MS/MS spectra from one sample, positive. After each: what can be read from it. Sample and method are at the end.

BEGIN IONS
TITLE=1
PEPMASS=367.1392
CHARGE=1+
173.096 42 C12H13O+
215.107 39 C14H15O2+
229.123 55 C15H17O2+
243.102 39 C15H15O3+
243.138 53 C16H19O2+
257.118 43 C16H17O3+
257.154 43
275.128 43 C16H19O4+
285.112 41 C17H17O4+
285.149 52
303.123 65 C17H19O5+
303.159 68
321.134 56 C17H21O6+
331.118 55 C18H19O6+
331.154 66
349.129 66 C18H21O7+
349.168 56
367.138 100 precursor
END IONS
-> C18H23O8+; most likely C18H22O8 as [M+H]+. No structure assigned. Eluted at 5.2 min.

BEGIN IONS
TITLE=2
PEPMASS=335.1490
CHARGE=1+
145.101 20
159.116 18 C12H15+
171.117 18 C13H15+
173.096 17 C12H13O+
187.112 17 C13H15O+
215.106 21 C14H15O2+
225.127 20 C16H17O+
229.122 32 C15H17O2+
243.100 18
243.137 27
253.122 18 C17H17O2+
257.118 18 C16H17O3+
271.133 44 C17H19O3+
289.108 21 C16H17O5+
289.144 36 C17H21O4+
299.128 26 C18H19O4+
317.140 57
335.151 100 precursor
END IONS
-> C18H23O6+; most likely C18H22O6 as [M+H]+. No structure assigned. Eluted at 5.1 min.

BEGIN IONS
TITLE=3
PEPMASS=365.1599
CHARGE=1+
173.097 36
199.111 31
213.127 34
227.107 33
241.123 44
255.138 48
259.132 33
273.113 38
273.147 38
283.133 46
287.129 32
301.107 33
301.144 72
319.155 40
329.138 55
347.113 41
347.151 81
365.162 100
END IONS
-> Mass differences fit 2 H2O to 329.138, CH2O2 to 319.155, CH2O2 + H2O to 301.144. No formula scored well. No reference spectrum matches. Eluted at 5.0 min.

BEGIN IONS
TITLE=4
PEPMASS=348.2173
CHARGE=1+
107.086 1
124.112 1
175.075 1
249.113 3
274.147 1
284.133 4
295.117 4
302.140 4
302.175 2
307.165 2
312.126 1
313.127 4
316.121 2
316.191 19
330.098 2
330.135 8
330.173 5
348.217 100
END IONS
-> Best ion formula, uncertain: C20H30NO4+. Eluted at 4.9 min.

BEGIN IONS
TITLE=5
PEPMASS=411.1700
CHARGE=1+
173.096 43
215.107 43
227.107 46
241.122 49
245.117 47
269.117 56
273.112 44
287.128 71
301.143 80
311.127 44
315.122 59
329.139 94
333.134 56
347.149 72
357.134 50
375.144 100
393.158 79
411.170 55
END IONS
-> Reads as calcium adduct ion (CaC16H34NO6Cl+). A better scan would help confirm this. Eluted at 4.9 min.

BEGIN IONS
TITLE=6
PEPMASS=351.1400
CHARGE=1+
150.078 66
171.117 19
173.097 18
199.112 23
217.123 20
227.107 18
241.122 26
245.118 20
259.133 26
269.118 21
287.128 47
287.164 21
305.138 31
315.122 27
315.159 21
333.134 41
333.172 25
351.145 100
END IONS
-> Reads as calcium adduct ion (CaC18H28O2Cl+). Eluted at 5.2 min.

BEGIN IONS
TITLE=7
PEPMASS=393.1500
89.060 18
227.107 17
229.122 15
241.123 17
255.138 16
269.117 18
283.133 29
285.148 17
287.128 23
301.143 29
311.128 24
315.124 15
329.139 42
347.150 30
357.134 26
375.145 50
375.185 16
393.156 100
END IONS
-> Reads as calcium adduct ion (CaC15H31NO6S+). Eluted at 5.1 min.

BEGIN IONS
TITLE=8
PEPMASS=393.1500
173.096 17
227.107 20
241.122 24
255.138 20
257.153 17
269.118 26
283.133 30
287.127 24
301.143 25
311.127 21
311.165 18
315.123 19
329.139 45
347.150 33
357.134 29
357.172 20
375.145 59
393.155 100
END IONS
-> Reads as calcium adduct ion (CaC15H31NO6S+). Eluted at 5.3 min.

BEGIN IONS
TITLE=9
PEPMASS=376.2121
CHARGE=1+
157.101 42
183.117 49 C14H15+
199.112 47 C14H15O+
207.119 56
211.111 42 C15H15O+
239.143 43 C17H19O+
271.134 64 C17H19O3+
285.149 66 C18H21O3+
295.133 42 C19H19O3+
299.129 42
313.144 84 C19H21O4+
331.117 44
331.155 95 C19H23O5+
341.139 68
345.145 70
359.114 44
359.151 100
359.201 50
END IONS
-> Best ion formula, uncertain: C21H30NO5+. Eluted at 5.0 min.

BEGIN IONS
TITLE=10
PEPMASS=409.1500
135.081 21 C9H11O+
215.107 21 C14H15O2+
227.107 21 C15H15O2+
239.107 25 C16H15O2+
257.118 29 C16H17O3+
271.133 23 C17H19O3+
285.113 23 C17H17O4+
299.128 37 C18H19O4+
317.139 21 C18H21O5+
327.122 28 C19H19O5+
327.160 28
345.134 41 C19H21O6+
345.171 28
363.144 28 C19H23O7+
373.126 33
373.165 21
391.135 51
409.149 100 precursor
END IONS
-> The ion is C20H25O9+. Eluted at 4.9 min.

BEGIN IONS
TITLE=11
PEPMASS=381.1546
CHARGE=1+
101.060 32 C5H9O2+
118.086 37
138.055 49
229.123 26 C15H17O2+
236.069 26 C12H12O5+•
243.138 21 C16H19O2+
257.118 22 C16H17O3+
271.133 28 C17H19O3+
289.118 24
289.145 19
299.128 29 C18H19O4+
303.129 19
317.139 34 C18H21O5+
335.151 23
337.177 37
345.134 33 C19H21O6+
363.151 100
381.156 51 precursor
END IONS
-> C19H25O8+; most likely C19H24O8 as [M+H]+. No structure assigned. Eluted at 5.0 min.

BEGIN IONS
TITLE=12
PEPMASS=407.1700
183.117 19 C14H15+
215.106 21 C14H15O2+
227.107 19 C15H15O2+
229.122 21 C15H17O2+
241.122 22 C16H17O2+
255.139 25 C17H19O2+
269.152 22
283.133 32 C18H19O3+
297.148 37 C19H21O3+
301.144 26 C18H21O4+
315.159 25 C19H23O4+
325.143 30 C20H21O4+
329.139 22 C19H21O5+
343.154 53 C20H23O5+
361.169 32
371.150 41 C21H23O6+
389.162 59
407.172 100 precursor
END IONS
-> C21H27O8+; most likely C21H26O8 as [M+H]+. No structure assigned. Eluted at 5.2 min.

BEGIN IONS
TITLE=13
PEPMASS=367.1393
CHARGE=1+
173.097 23 C12H13O+
187.112 23 C13H15O+
215.107 27 C14H15O2+
229.122 25 C15H17O2+
243.102 31 C15H15O3+
257.117 37 C16H17O3+
275.128 27 C16H19O4+
281.201 100
285.112 30 C17H17O4+
285.148 28
303.123 43 C17H19O5+
303.159 37
321.133 36 C17H21O6+
331.117 28 C18H19O6+
331.155 37
349.128 52 C18H21O7+
349.166 37
367.138 79 precursor
END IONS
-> C18H23O8+; most likely C18H22O8 as [M+H]+. No structure assigned. Eluted at 5.0 min.

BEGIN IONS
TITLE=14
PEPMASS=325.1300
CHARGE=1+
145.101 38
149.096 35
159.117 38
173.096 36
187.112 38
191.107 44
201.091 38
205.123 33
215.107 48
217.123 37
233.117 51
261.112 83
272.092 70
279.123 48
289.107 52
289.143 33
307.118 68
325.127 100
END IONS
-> By mass alone: 159.117 C12H15+, 149.096 C10H13O+. No formula scored well. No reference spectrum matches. Eluted at 5.1 min.

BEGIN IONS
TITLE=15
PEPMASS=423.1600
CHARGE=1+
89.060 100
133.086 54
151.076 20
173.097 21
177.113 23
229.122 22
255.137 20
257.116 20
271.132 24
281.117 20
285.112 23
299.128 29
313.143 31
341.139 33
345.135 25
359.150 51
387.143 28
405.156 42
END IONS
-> Reads as metal adduct ion. Eluted at 5.1 min.

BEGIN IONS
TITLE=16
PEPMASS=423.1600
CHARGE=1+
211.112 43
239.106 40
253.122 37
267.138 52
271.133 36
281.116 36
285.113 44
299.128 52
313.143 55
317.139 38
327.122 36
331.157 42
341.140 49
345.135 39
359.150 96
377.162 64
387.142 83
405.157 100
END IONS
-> Reads as calcium adduct ion (CaC16H33NO7S+). A better scan would help confirm this. Eluted at 5.0 min.

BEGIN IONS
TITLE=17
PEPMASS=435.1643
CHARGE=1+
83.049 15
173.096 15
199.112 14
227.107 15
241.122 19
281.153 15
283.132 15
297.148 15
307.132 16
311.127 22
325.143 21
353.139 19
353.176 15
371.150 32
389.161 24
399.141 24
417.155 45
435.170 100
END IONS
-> Mass differences fit H2O to 417.155. By mass alone: 83.049 C5H7O+. No formula scored well. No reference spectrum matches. Eluted at 5.0 min.

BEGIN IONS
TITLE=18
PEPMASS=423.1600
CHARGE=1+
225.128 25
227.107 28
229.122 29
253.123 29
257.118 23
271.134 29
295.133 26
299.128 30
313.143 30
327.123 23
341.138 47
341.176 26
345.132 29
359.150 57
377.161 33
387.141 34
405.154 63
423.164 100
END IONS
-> Reads as calcium adduct ion (CaC16H33NO7S+). A better scan would help confirm this. Eluted at 5.2 min.

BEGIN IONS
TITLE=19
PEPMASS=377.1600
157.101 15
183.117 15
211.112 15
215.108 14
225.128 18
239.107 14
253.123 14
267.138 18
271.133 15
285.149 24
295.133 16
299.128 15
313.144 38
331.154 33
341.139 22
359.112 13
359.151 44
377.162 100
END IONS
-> Mass differences fit H2O to 359.151, 2 H2O to 341.139, CH2O2 to 331.154, CH2O2 + H2O to 313.144. No formula scored well. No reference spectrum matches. Eluted at 5.2 min.

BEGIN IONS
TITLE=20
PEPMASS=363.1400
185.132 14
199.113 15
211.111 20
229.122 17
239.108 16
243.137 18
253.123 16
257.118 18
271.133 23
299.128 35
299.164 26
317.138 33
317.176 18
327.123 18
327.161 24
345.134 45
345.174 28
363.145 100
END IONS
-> No formula scored well. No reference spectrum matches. Eluted at 5.2 min.

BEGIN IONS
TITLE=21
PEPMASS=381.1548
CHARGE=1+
138.055 100
173.096 28 C12H13O+
212.092 36
215.106 29 C14H15O2+
229.122 37 C15H17O2+
243.138 30 C16H19O2+
257.117 33 C16H17O3+
271.133 40 C17H19O3+
275.128 33 C16H19O4+
285.112 33 C17H17O4+
299.128 48 C18H19O4+
303.125 32
317.139 71 C18H21O5+
335.150 43
337.176 28
345.134 55 C19H21O6+
363.145 86 C19H23O7+
381.155 78 precursor
END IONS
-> Best ion formula, uncertain: C19H25O8+. Eluted at 5.2 min.

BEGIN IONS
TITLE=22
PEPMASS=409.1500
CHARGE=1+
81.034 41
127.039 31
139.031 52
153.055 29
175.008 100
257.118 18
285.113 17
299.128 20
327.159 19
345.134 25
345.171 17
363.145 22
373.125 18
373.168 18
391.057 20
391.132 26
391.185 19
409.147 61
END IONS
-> Mass differences fit CH2O2 to 363.145, CH2O2 + H2O to 345.134. By mass alone: 153.055 C8H9O3+, 127.039 C6H7O3+, 81.034 C5H5O+. No formula scored well. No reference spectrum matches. Eluted at 5.2 min.

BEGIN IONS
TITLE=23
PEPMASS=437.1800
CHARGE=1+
123.081 51 C8H11O+
225.128 53 C16H17O+
227.107 52 C15H15O2+
241.123 51 C16H17O2+
267.138 59 C18H19O2+
295.133 51 C19H19O3+
309.148 57 C20H21O3+
313.143 64 C19H21O4+
327.160 70 C20H23O4+
337.143 53 C21H21O4+
345.172 53
355.155 95 C21H23O5+
359.151 54
373.122 82
373.168 98
401.163 100
419.131 64
419.180 93
END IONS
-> C22H29O9+; most likely C22H28O9 as [M+H]+. No structure assigned. Eluted at 5.2 min.

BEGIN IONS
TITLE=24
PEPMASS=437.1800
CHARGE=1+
109.065 51 C7H9O+
223.112 51 C16H15O+
239.107 56 C16H15O2+
253.123 54 C17H17O2+
267.138 53 C18H19O2+
281.117 53
295.132 58 C19H19O3+
299.128 60 C18H19O4+
309.148 58 C20H21O3+
313.144 67 C19H21O4+
327.159 69 C20H23O4+
355.155 92 C21H23O5+
373.125 69
373.169 100
391.177 54
401.164 88
419.130 62
419.180 98
END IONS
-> C22H29O9+; most likely C22H28O9 as [M+H]+. No structure assigned. A better scan would help confirm this. Eluted at 5.0 min.

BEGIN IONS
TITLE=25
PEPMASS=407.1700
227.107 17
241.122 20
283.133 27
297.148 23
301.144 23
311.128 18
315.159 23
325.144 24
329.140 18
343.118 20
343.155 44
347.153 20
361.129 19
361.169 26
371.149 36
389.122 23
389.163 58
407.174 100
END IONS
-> Mass differences fit 2 H2O to 371.149, C2H6O to 361.129, CH2O2 + H2O to 343.155, C6H12O6 to 227.107. No formula scored well. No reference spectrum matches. Eluted at 5.0 min.

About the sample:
Source given for the study: environmental samples
MS platform: Q Exactive
Study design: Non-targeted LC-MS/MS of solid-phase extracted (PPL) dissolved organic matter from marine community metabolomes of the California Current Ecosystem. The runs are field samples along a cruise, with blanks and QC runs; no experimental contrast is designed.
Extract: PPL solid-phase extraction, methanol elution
Latitude and longitude as deposited: 34.85 N, 121.54 W
Material: seawater dissolved organic matter
Method: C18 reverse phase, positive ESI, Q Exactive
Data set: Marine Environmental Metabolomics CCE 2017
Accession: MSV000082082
